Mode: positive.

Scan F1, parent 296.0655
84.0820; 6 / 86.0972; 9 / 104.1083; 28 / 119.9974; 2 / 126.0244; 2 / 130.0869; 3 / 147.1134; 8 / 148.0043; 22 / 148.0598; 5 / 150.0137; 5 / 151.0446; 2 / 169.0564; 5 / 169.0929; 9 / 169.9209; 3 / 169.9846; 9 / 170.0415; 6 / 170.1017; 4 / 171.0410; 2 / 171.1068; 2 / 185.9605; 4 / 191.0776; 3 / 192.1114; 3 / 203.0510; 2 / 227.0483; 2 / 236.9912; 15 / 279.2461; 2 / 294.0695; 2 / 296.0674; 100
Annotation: Ion formula C8H20KNO6P+; adduct and structure open. This scan alone may not settle the call. Observed at 0.3 min.

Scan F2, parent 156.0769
83.0602; 1 / 95.0624; 2 / 110.0722; 47 <C5H8N3+ histidine immonium> / 111.0711; 4 / 112.0538; 1 / 130.0623; 1 / 138.0182; 1 / 146.0326; 1 / 156.0772; 100 <precursor>
Annotation: [M+H]+ of C6H9N3O2, probably histidine, NC(Cc1c[nH]cn1)C(=O)O. Class: Carboxylic acids and derivatives. This scan alone may not settle the call. Estimated probability 0.84. Observed at 0.3 min.
Ranked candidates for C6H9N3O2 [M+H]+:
histidine, NC(Cc1c[nH]cn1)C(=O)O (0.84)
not listed (0.16)

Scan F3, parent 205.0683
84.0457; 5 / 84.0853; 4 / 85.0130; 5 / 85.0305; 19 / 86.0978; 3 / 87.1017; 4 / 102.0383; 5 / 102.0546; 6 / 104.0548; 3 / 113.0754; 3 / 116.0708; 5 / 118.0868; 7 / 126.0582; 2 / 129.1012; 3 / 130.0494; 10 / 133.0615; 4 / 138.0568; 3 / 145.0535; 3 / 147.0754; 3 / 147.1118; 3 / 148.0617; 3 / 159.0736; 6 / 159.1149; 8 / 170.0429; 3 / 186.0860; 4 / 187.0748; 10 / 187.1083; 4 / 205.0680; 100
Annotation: Small ions: 130.0494 C5H8NO3+, 102.0546 C4H8NO2+. Observed at 0.3 min.

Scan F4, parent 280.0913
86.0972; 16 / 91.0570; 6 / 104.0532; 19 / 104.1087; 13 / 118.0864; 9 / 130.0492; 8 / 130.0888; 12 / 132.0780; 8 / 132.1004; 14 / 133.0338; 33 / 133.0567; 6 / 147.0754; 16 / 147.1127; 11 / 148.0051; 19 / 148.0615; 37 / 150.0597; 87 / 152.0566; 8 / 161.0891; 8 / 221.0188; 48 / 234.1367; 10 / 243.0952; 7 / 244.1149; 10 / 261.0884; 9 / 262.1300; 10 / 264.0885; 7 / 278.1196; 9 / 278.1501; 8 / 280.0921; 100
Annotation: Ion formula C8H20NNaO6P+; adduct and structure open. This scan alone may not settle the call. Observed at 0.3 min.

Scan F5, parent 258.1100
84.0824; 5 / 86.0984; 25 / 104.1089; 45 / 105.1095; 3 / 110.0724; 6 / 118.0898; 2 / 124.9995; 13 <C2H6O4P+> / 129.1022; 6 / 130.0514; 6 / 130.0886; 5 / 132.1028; 100 <C6H14NO2+> / 133.1022; 4 / 147.0756; 6 / 147.1117; 3 / 166.0637; 3 / 171.1130; 5 / 184.0739; 13 <C5H15NO4P+> / 258.1088; 89 <precursor>
Annotation: Ion formula C8H21NO6P+; adduct and structure open. Class: Glycerophospholipids. This scan alone may not settle the call. Estimated probability 0.98. Observed at 0.3 min.

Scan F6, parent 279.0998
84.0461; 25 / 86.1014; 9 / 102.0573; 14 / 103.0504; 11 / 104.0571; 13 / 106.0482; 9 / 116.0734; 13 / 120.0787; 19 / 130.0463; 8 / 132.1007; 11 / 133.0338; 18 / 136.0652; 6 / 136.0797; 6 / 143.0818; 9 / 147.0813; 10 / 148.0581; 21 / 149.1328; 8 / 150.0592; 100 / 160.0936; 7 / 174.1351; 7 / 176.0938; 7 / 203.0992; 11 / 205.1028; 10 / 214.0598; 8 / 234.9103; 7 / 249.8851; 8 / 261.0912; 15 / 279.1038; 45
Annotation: Small ions: 143.0818 C6H11N2O2+, 103.0504 C3H7N2O2+. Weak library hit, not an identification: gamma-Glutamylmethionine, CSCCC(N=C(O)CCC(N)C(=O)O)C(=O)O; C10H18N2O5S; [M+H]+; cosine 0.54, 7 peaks. Observed at 0.4 min.

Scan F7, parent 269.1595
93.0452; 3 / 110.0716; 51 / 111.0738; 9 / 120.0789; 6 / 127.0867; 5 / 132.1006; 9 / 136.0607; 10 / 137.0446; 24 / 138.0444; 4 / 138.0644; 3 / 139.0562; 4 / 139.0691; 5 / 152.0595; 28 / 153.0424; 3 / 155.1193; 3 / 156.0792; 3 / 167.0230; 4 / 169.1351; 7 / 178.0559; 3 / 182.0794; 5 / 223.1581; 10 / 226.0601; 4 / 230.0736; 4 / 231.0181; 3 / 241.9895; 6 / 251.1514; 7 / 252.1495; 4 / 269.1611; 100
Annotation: Ion formula probably C12H21N4O3+. This scan alone may not settle the call. Observed at 0.5 min.

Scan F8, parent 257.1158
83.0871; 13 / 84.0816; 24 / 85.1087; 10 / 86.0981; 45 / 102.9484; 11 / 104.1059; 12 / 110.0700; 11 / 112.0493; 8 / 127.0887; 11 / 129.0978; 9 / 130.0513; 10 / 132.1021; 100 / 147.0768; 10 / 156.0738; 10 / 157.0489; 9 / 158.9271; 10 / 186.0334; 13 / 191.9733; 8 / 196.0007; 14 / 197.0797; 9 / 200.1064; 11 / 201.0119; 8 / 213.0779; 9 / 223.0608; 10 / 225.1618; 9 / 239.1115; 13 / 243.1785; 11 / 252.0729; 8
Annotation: Small ions: 132.1021 C6H14NO2+, 84.0816 C5H10N+. Often a marker: 84.0816 (lysine or pipecolate immonium); isomers are possible. Observed at 0.5 min.

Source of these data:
Organism or sample type: Mus musculus
Acquired on: maXis
Preparation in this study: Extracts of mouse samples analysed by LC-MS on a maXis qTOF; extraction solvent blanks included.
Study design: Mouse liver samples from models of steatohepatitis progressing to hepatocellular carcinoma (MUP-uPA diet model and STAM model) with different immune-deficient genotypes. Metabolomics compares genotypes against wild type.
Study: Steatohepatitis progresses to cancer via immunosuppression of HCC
